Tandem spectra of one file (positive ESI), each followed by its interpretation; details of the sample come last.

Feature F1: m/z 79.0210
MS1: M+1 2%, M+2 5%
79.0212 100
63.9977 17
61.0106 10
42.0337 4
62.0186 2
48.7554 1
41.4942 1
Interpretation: [M+H]+ of C2H6OS, probably Dimethyl sulfoxide, C[S+](C)[O-]. Eluted at 4.5 min. CE 50.
Assigned peaks: 79.0212 = C2H7OS+ precursor; 61.0106 = C2H5S+ (loss of H2O)
Structure candidates for C2H6OS [M+H]+, most likely first: 0.89 Dimethyl sulfoxide, C[S+](C)[O-]; 0.11 not listed

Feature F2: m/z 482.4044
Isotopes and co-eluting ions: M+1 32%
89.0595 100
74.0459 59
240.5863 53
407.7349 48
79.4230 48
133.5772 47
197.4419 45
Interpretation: Composition C25H56NO7+; not identified further. This scan alone may not settle the call. Some main peaks are unassigned, so the spectrum may be mixed. Eluted at 4.5 min. CE 50.

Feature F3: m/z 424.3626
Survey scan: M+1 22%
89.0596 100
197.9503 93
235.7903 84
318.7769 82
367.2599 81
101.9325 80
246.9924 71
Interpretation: Tentative composition C22H50NO6+. This scan alone may not settle the call. Some main peaks are unassigned, so the spectrum may be mixed. Eluted at 4.5 min. CE 50.

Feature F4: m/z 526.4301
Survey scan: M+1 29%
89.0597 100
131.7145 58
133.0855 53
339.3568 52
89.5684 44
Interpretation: Tentative composition C27H60NO8+. Eluted at 4.5 min. CE 50.

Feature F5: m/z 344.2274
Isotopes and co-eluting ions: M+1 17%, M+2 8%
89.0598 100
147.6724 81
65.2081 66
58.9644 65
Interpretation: Tentative composition C14H34NO8+. This scan alone may not settle the call. Some main peaks are unassigned, so the spectrum may be mixed. Eluted at 4.5 min. CE 50.

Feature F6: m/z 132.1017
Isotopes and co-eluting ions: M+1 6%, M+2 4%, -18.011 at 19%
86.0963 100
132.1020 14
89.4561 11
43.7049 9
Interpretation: C6H14NO2+; most likely C6H13NO2 as [M+H]+. No structure assigned. This scan alone may not settle the call. Eluted at 4.5 min. CE 50.
Assigned peaks: 132.1020 = C6H14NO2+ precursor; 86.0963 = C5H12N+ (loss of CH2O2)
Structure candidates for C6H13NO2 [M+H]+, most likely first: 0.48 Isoleucine, CCC(C)C(N)C(=O)O; 0.08 Leucine, CC(C)CC(N)C(=O)O; 0.03 Norleucine, CCCCC(N)C(=O)O; 0.41 not listed

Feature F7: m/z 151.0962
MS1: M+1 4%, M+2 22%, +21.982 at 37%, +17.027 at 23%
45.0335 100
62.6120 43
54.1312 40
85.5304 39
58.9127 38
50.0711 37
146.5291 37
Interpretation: C6H15O4+; most likely C6H14O4 as [M+H]+. No structure assigned. Some main peaks are unassigned, so the spectrum may be mixed. Eluted at 4.5 min. CE 50.

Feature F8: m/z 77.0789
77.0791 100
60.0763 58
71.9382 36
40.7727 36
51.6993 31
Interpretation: Composition C3H10NO+; not identified further. What was isolated is the M+1 isotope of that ion. Eluted at 4.5 min. CE 50.

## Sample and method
Mass spectrometer: Thermo Orbitrap Exploris 240
Run type: pooled QC
This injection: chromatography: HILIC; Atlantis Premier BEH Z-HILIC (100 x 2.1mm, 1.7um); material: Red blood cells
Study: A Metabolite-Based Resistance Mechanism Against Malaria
